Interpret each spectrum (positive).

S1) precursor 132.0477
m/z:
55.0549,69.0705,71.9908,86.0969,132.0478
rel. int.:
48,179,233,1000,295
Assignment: Tentative composition C5H10NOS+. A better scan would help confirm this. Much of the strong signal is not assigned to this ion. It comes off at 238 s.

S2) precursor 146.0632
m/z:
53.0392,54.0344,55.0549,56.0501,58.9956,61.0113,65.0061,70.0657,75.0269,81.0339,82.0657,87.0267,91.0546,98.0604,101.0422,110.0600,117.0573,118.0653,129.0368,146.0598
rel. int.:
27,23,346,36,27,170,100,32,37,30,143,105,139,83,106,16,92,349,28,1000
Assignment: Losses from the precursor: CH3NO to 101.0422, CH4S to 98.0604. Fragments with one fitting formula: 98.0604 C5H8NO+, 82.0657 C5H8N+, 70.0657 C4H8N+, 56.0501 C3H6N+, 55.0549 C4H7+, 54.0344 C3H4N+, 53.0392 C4H5+. No formula scored well. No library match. It comes off at 242 s.

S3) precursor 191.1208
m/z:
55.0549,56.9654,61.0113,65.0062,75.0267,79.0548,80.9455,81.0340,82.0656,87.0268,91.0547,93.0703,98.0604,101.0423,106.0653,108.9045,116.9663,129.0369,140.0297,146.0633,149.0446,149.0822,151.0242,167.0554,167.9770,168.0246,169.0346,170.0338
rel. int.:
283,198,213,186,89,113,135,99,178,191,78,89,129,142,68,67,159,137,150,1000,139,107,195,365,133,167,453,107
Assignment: Losses from the precursor: C2H7N to 146.0633. Fragments with one fitting formula: 55.0549 C4H7+. No formula scored well. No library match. It comes off at 244 s.

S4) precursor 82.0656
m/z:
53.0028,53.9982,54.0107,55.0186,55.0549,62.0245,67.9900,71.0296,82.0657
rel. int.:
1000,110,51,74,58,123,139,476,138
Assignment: Fragments with one fitting formula: 55.0549 C4H7+. No formula scored well. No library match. It comes off at 247 s.

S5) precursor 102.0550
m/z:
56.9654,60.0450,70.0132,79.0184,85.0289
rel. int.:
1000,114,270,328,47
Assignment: Tentative composition C4H8NO2+. Much of the strong signal is not assigned to this ion. It comes off at 247 s.

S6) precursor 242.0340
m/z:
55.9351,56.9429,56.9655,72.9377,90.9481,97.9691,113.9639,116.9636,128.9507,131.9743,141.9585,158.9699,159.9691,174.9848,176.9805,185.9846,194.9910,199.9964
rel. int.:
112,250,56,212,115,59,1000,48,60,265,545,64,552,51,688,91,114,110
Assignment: Likely inorganic or metal-containing ion. It comes off at 248 s.

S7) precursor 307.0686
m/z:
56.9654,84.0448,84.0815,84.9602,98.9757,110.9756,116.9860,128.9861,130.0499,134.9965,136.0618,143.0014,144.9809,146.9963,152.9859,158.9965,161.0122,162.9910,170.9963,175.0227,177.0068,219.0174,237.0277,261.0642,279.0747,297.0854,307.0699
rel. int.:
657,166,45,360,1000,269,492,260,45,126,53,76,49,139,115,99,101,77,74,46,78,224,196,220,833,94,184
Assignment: Likely calcium adduct ion: CaC10H19O8+. It comes off at 249 s.

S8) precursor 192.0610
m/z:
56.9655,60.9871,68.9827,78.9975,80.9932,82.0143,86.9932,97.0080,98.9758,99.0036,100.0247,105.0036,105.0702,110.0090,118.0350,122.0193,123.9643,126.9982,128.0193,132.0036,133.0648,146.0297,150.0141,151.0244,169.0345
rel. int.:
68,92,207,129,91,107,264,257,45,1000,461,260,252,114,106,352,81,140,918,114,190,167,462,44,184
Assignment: Losses from the precursor: C3H6 to 150.0141. Fragments with one fitting formula: 105.0702 C8H9+. No formula scored well. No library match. It comes off at 251 s.

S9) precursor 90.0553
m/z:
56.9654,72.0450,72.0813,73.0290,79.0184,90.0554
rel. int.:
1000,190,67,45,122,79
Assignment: Likely formula C3H7NO2 ([M+H]+, ion C3H8NO2+). Much of the strong signal is not assigned to this ion. It comes off at 251 s.

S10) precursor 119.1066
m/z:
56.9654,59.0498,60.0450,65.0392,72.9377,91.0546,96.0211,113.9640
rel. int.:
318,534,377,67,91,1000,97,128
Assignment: Tentative composition C6H15O2+. Much of the strong signal is not assigned to this ion. It comes off at 252 s.

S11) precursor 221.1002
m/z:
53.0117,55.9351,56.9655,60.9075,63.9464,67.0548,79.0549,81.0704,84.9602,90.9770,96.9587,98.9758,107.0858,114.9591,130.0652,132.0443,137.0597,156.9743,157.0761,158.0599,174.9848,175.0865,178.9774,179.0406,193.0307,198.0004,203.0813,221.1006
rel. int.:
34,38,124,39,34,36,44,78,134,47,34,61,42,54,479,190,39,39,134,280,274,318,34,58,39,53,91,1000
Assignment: Ion formula C8H14N4NaO2+; adduct and structure open. Another ion of the same compound would help confirm this. Much of the strong signal is not assigned to this ion. It comes off at 255 s.

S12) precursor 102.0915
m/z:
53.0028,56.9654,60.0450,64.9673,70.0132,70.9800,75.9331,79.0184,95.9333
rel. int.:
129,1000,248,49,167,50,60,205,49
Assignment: Tentative composition C5H12NO+. Another ion of the same compound would help confirm this. Much of the strong signal is not assigned to this ion. It comes off at 256 s.

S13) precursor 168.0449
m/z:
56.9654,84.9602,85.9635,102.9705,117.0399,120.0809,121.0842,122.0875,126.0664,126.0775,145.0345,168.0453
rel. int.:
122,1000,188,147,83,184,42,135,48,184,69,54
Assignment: Likely formula C6H11NOS ([M+Na]+, ion C6H11NNaOS+). Another ion of the same compound would help confirm this. It comes off at 257 s.

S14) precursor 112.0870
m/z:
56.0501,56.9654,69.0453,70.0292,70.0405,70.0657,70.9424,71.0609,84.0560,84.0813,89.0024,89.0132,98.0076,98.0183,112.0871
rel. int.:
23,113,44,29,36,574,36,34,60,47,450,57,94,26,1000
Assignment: Tentative composition C5H10N3+. This spectrum alone may not be enough to confirm it. It comes off at 258 s.

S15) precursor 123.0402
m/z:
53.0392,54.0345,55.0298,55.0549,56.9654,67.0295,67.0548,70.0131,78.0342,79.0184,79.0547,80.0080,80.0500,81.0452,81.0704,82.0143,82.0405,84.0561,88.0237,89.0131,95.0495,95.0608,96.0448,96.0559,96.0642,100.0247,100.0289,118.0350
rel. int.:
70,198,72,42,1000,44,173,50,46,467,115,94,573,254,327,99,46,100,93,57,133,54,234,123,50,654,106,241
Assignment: Likely magnesium adduct ion: MgC4H7N2O+. A better scan would help confirm this. It comes off at 258 s.

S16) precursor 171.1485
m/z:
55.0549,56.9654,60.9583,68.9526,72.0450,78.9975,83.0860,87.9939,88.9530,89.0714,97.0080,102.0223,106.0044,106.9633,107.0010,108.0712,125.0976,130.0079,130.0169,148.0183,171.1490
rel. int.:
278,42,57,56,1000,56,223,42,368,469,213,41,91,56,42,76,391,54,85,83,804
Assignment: Tentatively 3-Cyclohexyl-1,1-dimethylurea, CN(C)C(=O)NC1CCCCC1 or a related isomer (C9H18N2O, [M+H]+). It comes off at 259 s.
Structure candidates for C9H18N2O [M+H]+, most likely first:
3-Cyclohexyl-1,1-dimethylurea, CN(C)C(=O)NC1CCCCC1 0.25
not listed 0.75
Peak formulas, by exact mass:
171.1490 C9H19N2O+ (precursor)
89.0714 C3H9N2O+ (loss of C6H10)
83.0860 C6H11+ (loss of C3H8N2O)
72.0450 C3H6NO+ (loss of C6H13N)
55.0549 C4H7+

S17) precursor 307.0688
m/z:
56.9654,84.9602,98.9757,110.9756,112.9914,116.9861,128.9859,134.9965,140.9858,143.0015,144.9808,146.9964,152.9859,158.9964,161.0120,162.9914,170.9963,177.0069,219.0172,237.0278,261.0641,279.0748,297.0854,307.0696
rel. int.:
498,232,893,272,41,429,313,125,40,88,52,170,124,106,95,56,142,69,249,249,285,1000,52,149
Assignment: Likely calcium adduct ion: CaC10H19O8+. It comes off at 260 s.

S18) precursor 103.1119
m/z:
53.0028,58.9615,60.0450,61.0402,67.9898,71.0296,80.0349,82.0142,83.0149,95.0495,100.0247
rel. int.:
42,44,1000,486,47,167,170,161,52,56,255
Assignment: No formula scored well. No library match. It comes off at 261 s.

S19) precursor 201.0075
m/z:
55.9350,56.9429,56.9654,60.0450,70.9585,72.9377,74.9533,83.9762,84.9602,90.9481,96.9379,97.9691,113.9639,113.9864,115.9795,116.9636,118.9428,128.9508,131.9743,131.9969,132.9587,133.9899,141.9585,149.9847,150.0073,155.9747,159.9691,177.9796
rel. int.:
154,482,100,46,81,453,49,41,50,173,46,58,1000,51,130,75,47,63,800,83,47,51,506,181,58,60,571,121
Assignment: Likely inorganic or metal-containing ion. It comes off at 262 s.

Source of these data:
Species: Arabidopsis thaliana
Instrument: Q Exactive
Run details: time: 0 h after wounding; material: leaves; extract: methanol-water (1:1); genotype: wild type (Col); method: C18 reverse phase, positive ESI, Q Exactive; treatment: wounding; setting: ambient light
Dataset: Athaliana WT mutant 0-6h positive mode
